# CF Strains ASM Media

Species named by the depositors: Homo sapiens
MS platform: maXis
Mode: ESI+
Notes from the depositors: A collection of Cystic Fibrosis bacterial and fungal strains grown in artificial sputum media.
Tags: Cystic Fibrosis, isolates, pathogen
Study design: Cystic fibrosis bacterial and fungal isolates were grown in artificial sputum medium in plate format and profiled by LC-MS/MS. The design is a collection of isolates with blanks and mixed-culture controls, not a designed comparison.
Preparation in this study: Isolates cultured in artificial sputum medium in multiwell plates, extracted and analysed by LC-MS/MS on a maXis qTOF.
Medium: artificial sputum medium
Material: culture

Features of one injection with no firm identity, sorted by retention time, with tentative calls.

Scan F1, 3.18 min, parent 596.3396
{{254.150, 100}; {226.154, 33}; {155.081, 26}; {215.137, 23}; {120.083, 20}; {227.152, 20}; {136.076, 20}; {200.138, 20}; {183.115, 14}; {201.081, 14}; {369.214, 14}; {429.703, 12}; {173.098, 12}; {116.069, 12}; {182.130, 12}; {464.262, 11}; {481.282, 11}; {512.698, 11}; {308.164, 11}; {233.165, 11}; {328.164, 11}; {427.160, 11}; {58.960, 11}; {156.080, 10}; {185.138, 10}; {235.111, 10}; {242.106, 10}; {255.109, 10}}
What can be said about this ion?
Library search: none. Formula: undetermined. By mass alone: 116.069 C5H10NO2+.

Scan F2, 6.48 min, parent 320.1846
{{172.077, 100} (C11H10NO+); {159.070, 29}; {173.084, 22}; {120.044, 16} (C7H6NO+); {154.948, 15}; {212.109, 12}; {143.075, 11}; {130.065, 11} (C9H8N+); {158.970, 11}; {171.811, 11}; {199.099, 11}; {210.091, 11}; {81.066, 11}; {211.097, 10} (C11H15O4+); {105.036, 10}; {136.997, 10}; {185.091, 10}; {198.086, 10}; {184.073, 10}; {186.096, 10}; {306.182, 9}; {158.062, 9}; {197.076, 9}; {254.154, 8} (C17H20NO+ (CH6O3 lost)); {261.148, 7} (C16H21O3+ (C2H5NO lost)); {157.076, 7}; {160.984, 7}; {202.108, 7} (C9H16NO4+)}
Which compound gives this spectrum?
Best ion formula, uncertain: C18H26NO4+. This ion alone may not settle the call. (p = 0.57)

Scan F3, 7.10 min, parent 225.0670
{{179.059, 100} (C12H7N2+ (CH2O2 lost)); {153.046, 15}; {79.024, 14}; {205.109, 13}; {152.050, 13} (C11H6N+ (C2H3NO2 lost)); {197.081, 12}; {154.050, 12}; {206.086, 12}; {101.039, 11} (C8H5+); {172.077, 11}; {180.062, 11}; {129.049, 11}; {138.039, 11}; {170.067, 11}; {207.096, 10}; {152.005, 9}; {171.051, 9}; {178.055, 9}; {207.052, 9}; {120.044, 8} (C7H6NO+); {208.097, 8}; {130.040, 8}; {182.080, 7}; {180.151, 5}; {151.858, 4}}
Identity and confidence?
Tentatively phenazine-1-carboxylic acid, O=C(O)c1cccc2nc3ccccc3nc12 (C13H8N2O2, [M+H]+). (p = 0.61).
Possible structures for C13H8N2O2 [M+H]+ (probability): phenazine-1-carboxylic acid, O=C(O)c1cccc2nc3ccccc3nc12: 61%; phenazine-2-carboxylic acid, O=C(O)c1ccc2nc3ccccc3nc2c1: 3%; other: 36%

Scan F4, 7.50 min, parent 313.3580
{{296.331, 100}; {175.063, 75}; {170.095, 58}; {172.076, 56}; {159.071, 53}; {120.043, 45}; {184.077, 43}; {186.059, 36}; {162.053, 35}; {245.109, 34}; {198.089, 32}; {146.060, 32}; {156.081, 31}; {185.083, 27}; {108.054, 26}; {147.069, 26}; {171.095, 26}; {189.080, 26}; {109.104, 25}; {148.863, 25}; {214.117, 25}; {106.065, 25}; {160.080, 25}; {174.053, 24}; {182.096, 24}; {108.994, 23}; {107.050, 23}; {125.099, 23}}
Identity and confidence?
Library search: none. Formula: undetermined. Neutral losses: NH3 to 296.331. By mass alone: 107.050 C7H7O+, 106.065 C7H8N+.

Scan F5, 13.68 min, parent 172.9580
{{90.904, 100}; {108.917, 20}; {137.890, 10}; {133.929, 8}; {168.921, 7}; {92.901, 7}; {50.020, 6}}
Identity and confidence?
Likely inorganic or metal-containing ion. (p = 0.80)
